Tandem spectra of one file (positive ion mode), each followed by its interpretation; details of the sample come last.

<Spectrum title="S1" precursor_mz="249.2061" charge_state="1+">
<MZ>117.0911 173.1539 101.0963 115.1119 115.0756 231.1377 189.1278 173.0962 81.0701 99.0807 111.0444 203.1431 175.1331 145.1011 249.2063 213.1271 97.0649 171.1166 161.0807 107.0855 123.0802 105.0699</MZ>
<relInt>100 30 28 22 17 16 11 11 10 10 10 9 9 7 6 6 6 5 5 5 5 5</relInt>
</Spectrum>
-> C13H29O4+; most likely C13H28O4 as [M+H]+. No structure assigned. RT 8.1 min.
Peak assignments: m/z 81.0701 C6H9+ loss of C7H20O4; m/z 97.0649 C6H9O+ loss of C7H20O3; m/z 99.0807 C6H11O+ loss of C7H18O3; m/z 101.0963 C6H13O+ loss of C7H16O3; m/z 105.0699 C8H9+ loss of C5H20O4; m/z 107.0855 C8H11+ loss of C5H18O4; m/z 115.0756 C6H11O2+ loss of C7H18O2; m/z 115.1119 C7H15O+ loss of C6H14O3; m/z 117.0911 C6H13O2+ loss of C7H16O2; m/z 123.0802 C8H11O+ loss of C5H18O3; m/z 173.1539 C10H21O2+ loss of C3H8O2; m/z 175.1331 C9H19O3+ loss of C4H10O; m/z 249.2063 precursor

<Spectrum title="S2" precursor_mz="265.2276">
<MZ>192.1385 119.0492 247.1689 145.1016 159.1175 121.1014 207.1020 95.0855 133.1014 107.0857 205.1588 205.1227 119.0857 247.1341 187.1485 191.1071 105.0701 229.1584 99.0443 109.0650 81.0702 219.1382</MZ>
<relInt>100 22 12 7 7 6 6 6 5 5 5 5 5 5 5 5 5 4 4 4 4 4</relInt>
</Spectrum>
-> Ion formula probably C16H29N2O+. The call may need more than this one scan. RT 8.1 min.
Peak assignments: m/z 95.0855 C7H11+ loss of C9H18N2O; m/z 105.0701 C8H9+ loss of C8H20N2O; m/z 107.0857 C8H11+ loss of C8H18N2O; m/z 109.0650 C7H9O+ loss of C9H20N2; m/z 119.0492 C8H7O+ loss of C8H22N2; m/z 119.0857 C9H11+ loss of C7H18N2O; m/z 121.1014 C9H13+ loss of C7H16N2O; m/z 133.1014 C10H13+ loss of C6H16N2O; m/z 145.1016 C11H13+ loss of C5H16N2O; m/z 187.1485 C14H19+ loss of C2H10N2O; m/z 192.1385 C12H18NO+ loss of C4H11N; m/z 205.1588 C14H21O+ loss of C2H8N2

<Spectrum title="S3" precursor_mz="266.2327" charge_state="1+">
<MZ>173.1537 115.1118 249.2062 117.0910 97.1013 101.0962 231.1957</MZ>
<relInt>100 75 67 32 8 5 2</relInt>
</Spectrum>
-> Likely Tri(propylene glycol) butyl ether, CCCCOCC(C)OCC(C)OCC(C)O (C13H28O4, [M+NH4]+). RT 8.2 min.
Ranked candidates for C13H28O4 [M+NH4]+: Tri(propylene glycol) butyl ether, CCCCOCC(C)OCC(C)OCC(C)O 0.71; 3-[3-(3-butoxypropoxy)propoxy]propan-1-ol, CCCCOCCCOCCCOCCCO 0.08; not listed 0.21
Peak assignments: m/z 97.1013 C7H13+ loss of C6H19NO4; m/z 101.0962 C6H13O+ loss of C7H19NO3; m/z 115.1118 C7H15O+ loss of C6H17NO3; m/z 117.0910 C6H13O2+ loss of C7H19NO2; m/z 173.1537 C10H21O2+ loss of C3H11NO2; m/z 249.2062 C13H29O4+ loss of NH3

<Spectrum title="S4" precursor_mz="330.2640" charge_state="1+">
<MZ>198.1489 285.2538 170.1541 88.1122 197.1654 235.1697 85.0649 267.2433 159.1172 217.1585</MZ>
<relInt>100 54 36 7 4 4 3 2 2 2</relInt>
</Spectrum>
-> Ion formula probably C18H36NO4+. A better scan would help confirm this. RT 8.2 min.
Peak assignments: m/z 88.1122 C5H14N+; m/z 170.1541 C10H20NO+ loss of C8H16O3; m/z 198.1489 C11H20NO2+ loss of C7H16O2

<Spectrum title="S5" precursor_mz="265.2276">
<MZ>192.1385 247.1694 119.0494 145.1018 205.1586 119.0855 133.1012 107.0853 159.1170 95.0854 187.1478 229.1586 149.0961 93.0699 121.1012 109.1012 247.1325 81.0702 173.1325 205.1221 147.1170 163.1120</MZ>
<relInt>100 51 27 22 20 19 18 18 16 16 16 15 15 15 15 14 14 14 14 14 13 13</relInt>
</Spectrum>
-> Ion formula probably C16H29N2O+. The call may need more than this one scan. RT 8.3 min.
Peak assignments: m/z 81.0702 C6H9+ loss of C10H20N2O; m/z 93.0699 C7H9+ loss of C9H20N2O; m/z 95.0854 C7H11+ loss of C9H18N2O; m/z 107.0853 C8H11+ loss of C8H18N2O; m/z 109.1012 C8H13+ loss of C8H16N2O; m/z 119.0494 C8H7O+ loss of C8H22N2; m/z 119.0855 C9H11+ loss of C7H18N2O; m/z 121.1012 C9H13+ loss of C7H16N2O; m/z 133.1012 C10H13+ loss of C6H16N2O; m/z 145.1018 C11H13+ loss of C5H16N2O; m/z 147.1170 C11H15+ loss of C5H14N2O; m/z 149.0961 C10H13O+ loss of C6H16N2; m/z 163.1120 C11H15O+ loss of C5H14N2; m/z 173.1325 C13H17+ loss of C3H12N2O; m/z 187.1478 C14H19+ loss of C2H10N2O; m/z 192.1385 C12H18NO+ loss of C4H11N; m/z 205.1586 C14H21O+ loss of C2H8N2

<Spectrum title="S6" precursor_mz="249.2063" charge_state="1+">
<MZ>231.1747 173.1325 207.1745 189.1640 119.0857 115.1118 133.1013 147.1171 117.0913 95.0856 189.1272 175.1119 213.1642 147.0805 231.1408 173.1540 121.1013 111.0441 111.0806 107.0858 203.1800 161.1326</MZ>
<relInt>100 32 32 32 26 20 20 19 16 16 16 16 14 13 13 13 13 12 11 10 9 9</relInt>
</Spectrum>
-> Ion formula probably C13H29O4+. A better scan would help confirm this. Much of the strong signal is not assigned to this ion. RT 8.4 min.

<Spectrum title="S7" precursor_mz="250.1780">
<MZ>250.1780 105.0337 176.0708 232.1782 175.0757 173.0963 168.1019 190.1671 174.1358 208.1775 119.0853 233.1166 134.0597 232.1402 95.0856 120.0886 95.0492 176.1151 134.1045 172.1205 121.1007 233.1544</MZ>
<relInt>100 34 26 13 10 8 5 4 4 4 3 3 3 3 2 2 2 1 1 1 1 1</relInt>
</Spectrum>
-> The ion is C13H25NNaO2+. This ion alone may not settle the call. RT 8.4 min.

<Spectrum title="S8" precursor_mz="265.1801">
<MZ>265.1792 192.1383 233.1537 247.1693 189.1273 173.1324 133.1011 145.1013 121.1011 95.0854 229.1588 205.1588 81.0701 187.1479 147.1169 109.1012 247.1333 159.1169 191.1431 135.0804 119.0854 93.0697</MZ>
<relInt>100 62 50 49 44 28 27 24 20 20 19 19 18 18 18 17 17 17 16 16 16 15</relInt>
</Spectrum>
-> The ion is C16H25O3+. RT 8.4 min.
Peak assignments: m/z 81.0701 C6H9+ loss of C10H16O3; m/z 93.0697 C7H9+ loss of C9H16O3; m/z 95.0854 C7H11+ loss of C9H14O3; m/z 109.1012 C8H13+ loss of C8H12O3; m/z 119.0854 C9H11+ loss of C7H14O3; m/z 121.1011 C9H13+ loss of C7H12O3; m/z 133.1011 C10H13+ loss of C6H12O3; m/z 135.0804 C9H11O+ loss of C7H14O2; m/z 145.1013 C11H13+ loss of C5H12O3; m/z 147.1169 C11H15+ loss of C5H10O3; m/z 159.1169 C12H15+ loss of C4H10O3; m/z 173.1324 C13H17+ loss of C3H8O3; m/z 187.1479 C14H19+ loss of C2H6O3; m/z 189.1273 C13H17O+ loss of C3H8O2; m/z 191.1431 C13H19O+ loss of C3H6O2; m/z 205.1588 C14H21O+ loss of C2H4O2; m/z 229.1588 C16H21O+ loss of 2 H2O; m/z 233.1537 C15H21O2+ loss of CH4O; m/z 247.1693 C16H23O2+ loss of H2O; m/z 265.1792 precursor

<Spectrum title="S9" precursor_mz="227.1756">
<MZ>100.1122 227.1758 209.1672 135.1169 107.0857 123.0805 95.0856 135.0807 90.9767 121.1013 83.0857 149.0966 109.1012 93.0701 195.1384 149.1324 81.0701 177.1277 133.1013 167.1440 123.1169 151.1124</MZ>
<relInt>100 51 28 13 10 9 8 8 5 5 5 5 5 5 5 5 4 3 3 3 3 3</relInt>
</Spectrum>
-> The ion is C12H23N2O2+. A better scan would help confirm this. RT 8.4 min.
Peak assignments: m/z 83.0857 C6H11+ loss of C6H12N2O2; m/z 93.0701 C7H9+ loss of C5H14N2O2; m/z 95.0856 C7H11+ loss of C5H12N2O2; m/z 100.1122 C6H14N+ loss of C6H9NO2; m/z 107.0857 C8H11+ loss of C4H12N2O2; m/z 109.1012 C8H13+ loss of C4H10N2O2; m/z 121.1013 C9H13+ loss of C3H10N2O2; m/z 123.0805 C8H11O+ loss of C4H12N2O; m/z 135.0807 C9H11O+ loss of C3H12N2O; m/z 135.1169 C10H15+ loss of C2H8N2O2; m/z 149.0966 C10H13O+ loss of C2H10N2O; m/z 149.1324 C11H17+ loss of CH6N2O2; m/z 227.1758 precursor

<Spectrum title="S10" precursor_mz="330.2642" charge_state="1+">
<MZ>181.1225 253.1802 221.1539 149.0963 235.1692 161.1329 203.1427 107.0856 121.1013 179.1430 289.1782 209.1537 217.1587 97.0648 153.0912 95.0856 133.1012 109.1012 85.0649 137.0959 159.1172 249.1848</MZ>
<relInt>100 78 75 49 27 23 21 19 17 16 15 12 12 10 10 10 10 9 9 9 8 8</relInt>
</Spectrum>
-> Ion formula probably C18H36NO4+. RT 8.5 min.
Peak assignments: m/z 85.0649 C5H9O+; m/z 95.0856 C7H11+; m/z 97.0648 C6H9O+; m/z 107.0856 C8H11+; m/z 109.1012 C8H13+; m/z 121.1013 C9H13+; m/z 133.1012 C10H13+ loss of C8H23NO4; m/z 137.0959 C9H13O+ loss of C9H23NO3; m/z 149.0963 C10H13O+ loss of C8H23NO3; m/z 153.0912 C9H13O2+ loss of C9H23NO2; m/z 159.1172 C12H15+ loss of C6H21NO4; m/z 161.1329 C12H17+ loss of C6H19NO4; m/z 179.1430 C12H19O+ loss of C6H17NO3; m/z 181.1225 C11H17O2+ loss of C7H19NO2; m/z 217.1587 C15H21O+ loss of C3H15NO3; m/z 235.1692 C15H23O2+ loss of C3H13NO2; m/z 249.1848 C16H25O2+ loss of C2H11NO2; m/z 253.1802 C15H25O3+ loss of C3H11NO

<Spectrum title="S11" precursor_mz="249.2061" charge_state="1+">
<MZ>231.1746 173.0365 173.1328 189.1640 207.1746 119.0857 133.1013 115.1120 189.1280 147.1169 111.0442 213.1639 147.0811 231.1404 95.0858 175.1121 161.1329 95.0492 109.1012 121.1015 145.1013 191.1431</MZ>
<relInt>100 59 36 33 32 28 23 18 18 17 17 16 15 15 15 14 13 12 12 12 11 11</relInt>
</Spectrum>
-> Ion formula probably C13H29O4+. A better scan would help confirm this. RT 8.5 min.

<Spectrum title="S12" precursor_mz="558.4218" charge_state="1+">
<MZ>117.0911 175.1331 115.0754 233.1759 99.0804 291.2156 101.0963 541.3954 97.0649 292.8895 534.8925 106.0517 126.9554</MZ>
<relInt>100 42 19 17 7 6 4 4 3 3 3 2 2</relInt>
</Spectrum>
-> Tentatively PPG (9), CC(O)COC(C)COC(C)COC(C)COC(C)COC(C)COC(C)COC(C)COC(C)CO (C27H56O10, [M+NH4]+). RT 8.6 min.
Ranked candidates for C27H56O10 [M+NH4]+: PPG (9), CC(O)COC(C)COC(C)COC(C)COC(C)COC(C)COC(C)COC(C)COC(C)CO 0.67; not listed 0.33
Peak assignments: m/z 99.0804 C6H11O+; m/z 115.0754 C6H11O2+; m/z 117.0911 C6H13O2+; m/z 175.1331 C9H19O3+; m/z 233.1759 C12H25O4+

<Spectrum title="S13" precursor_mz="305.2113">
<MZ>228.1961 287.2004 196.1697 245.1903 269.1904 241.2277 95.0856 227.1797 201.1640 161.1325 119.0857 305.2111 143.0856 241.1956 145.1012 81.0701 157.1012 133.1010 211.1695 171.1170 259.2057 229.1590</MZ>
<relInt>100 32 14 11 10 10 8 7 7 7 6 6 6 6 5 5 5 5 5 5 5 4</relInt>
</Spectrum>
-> The ion is C19H29O3+. Much of the strong signal is not assigned to this ion. RT 8.7 min.

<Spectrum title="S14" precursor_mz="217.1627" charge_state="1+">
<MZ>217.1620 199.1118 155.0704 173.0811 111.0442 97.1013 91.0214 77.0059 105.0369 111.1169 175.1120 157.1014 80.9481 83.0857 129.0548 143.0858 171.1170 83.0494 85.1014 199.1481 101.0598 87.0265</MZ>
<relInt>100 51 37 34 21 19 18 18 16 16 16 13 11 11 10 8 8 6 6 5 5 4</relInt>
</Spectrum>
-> Ion formula probably C12H25OS+. The call may need more than this one scan. RT 8.8 min.

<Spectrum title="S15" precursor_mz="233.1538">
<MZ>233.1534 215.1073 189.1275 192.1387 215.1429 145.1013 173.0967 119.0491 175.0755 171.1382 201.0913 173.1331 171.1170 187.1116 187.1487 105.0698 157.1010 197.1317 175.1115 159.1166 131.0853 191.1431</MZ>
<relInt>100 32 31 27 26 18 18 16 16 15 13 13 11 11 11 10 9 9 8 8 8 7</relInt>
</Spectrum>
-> The ion is C15H21O2+. RT 8.9 min.
Peak assignments: m/z 105.0698 C8H9+ loss of C7H12O2; m/z 119.0491 C8H7O+ loss of C7H14O; m/z 131.0853 C10H11+ loss of C5H10O2; m/z 145.1013 C11H13+ loss of C4H8O2; m/z 157.1010 C12H13+ loss of C3H8O2; m/z 159.1166 C12H15+ loss of C3H6O2; m/z 171.1170 C13H15+ loss of C2H6O2; m/z 173.0967 C12H13O+ loss of C3H8O; m/z 173.1331 C13H17+ loss of C2H4O2; m/z 175.0755 C11H11O2+ loss of C4H10; m/z 175.1115 C12H15O+ loss of C3H6O; m/z 187.1116 C13H15O+ loss of C2H6O; m/z 187.1487 C14H19+ loss of CH2O2; m/z 189.1275 C13H17O+ loss of C2H4O; m/z 191.1431 C13H19O+ loss of C2H2O; m/z 215.1429 C15H19O+ loss of H2O; m/z 233.1534 precursor

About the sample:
Source given for the study: environmental samples
Instrument: Q Exactive
Material: reef water dissolved organic matter
Setting: coral reef
Data set: Moorea2021 Diel PearlJam Recharge
Keywords: Coral reefs, DOM
Accession: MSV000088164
